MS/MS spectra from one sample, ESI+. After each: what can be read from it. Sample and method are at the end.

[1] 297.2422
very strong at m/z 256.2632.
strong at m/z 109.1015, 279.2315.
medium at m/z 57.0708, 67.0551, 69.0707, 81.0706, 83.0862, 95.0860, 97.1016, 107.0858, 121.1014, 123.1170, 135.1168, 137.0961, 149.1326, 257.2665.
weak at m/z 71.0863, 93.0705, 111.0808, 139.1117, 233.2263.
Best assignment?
The ion is C18H33O3+. Confidence 1.00. Eluted at 11.1 min.

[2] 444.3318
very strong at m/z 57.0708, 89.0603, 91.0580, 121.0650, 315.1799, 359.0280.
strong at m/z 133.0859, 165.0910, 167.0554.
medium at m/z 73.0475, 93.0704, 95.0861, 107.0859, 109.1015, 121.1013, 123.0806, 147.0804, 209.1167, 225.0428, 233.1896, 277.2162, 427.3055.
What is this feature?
Ion C24H46NO6+, likely [M+NH4]+ of C24H42O6; structure open. Class: Benzene and substituted derivatives. Confidence 0.92. Eluted at 11.1 min.
Possible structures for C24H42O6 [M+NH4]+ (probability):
CC(C)(C)CC(C)(C)c1ccc(OCCOCCOCCOCCOCCO)cc1, p=0.53
none of these, p=0.47

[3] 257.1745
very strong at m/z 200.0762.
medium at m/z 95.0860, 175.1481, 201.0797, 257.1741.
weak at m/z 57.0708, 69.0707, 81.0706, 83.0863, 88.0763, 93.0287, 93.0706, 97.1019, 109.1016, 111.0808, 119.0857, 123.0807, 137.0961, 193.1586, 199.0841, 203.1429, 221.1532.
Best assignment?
The ion is C14H25O4+. This ion alone may not settle the call. Eluted at 11.1 min.

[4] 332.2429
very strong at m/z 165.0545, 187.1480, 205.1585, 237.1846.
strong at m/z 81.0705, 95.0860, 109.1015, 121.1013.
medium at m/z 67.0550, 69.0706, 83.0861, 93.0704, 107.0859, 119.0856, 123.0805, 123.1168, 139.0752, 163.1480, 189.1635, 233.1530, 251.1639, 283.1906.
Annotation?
Ion C17H34NO5+, likely [M+NH4]+ of C17H30O5; structure open. Eluted at 11.1 min.

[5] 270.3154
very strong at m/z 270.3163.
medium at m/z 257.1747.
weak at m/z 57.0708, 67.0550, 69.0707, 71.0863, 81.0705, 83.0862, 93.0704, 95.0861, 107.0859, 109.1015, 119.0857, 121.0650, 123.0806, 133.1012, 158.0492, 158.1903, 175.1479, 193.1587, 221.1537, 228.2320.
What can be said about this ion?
Tentative composition C18H40N+. This scan alone may not settle the call. Eluted at 11.1 min.

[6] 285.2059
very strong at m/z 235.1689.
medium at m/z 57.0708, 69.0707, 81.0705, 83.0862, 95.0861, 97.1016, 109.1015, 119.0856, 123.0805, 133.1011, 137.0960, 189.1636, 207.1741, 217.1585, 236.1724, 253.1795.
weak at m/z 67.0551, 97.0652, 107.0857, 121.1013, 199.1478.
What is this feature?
Ion C16H29O4+, likely [M+H]+ of C16H28O4; structure open. Eluted at 11.1 min.

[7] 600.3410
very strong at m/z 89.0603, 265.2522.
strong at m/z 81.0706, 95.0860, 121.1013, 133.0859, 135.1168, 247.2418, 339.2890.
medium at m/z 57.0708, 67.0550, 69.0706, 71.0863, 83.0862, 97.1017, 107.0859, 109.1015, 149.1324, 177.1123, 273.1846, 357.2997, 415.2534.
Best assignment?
Ion C27H54NO11S+, likely [M+NH4]+ of C27H50O11S; structure open. This scan alone may not settle the call. Confidence 0.76. Eluted at 11.1 min.

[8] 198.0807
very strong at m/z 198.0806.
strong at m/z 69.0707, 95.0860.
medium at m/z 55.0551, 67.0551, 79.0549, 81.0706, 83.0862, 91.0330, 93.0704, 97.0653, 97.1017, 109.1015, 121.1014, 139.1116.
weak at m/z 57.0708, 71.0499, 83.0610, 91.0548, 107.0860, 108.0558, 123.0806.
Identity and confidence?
Tentatively 2-N-cyclopropyl-6-methylsulfanyl-1,3,5-triazine-2,4-diamine, CSc1nc(N)nc(NC2CC2)n1 (C7H11N5S, [M+H]+). Confidence 0.53. Eluted at 11.1 min.
Possible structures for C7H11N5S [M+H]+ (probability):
2-N-cyclopropyl-6-methylsulfanyl-1,3,5-triazine-2,4-diamine, CSc1nc(N)nc(NC2CC2)n1, p=0.53
6-methylsulfanyl-2-N-prop-2-enyl-1,3,5-triazine-2,4-diamine, C=CCNc1nc(N)nc(SC)n1, p=0.06
none of these, p=0.41

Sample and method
Source given for the study: environmental samples
Material: algae extract 45% in marine DOM
Method: laboratory 12
Extract: PPL solid-phase extraction
Dataset: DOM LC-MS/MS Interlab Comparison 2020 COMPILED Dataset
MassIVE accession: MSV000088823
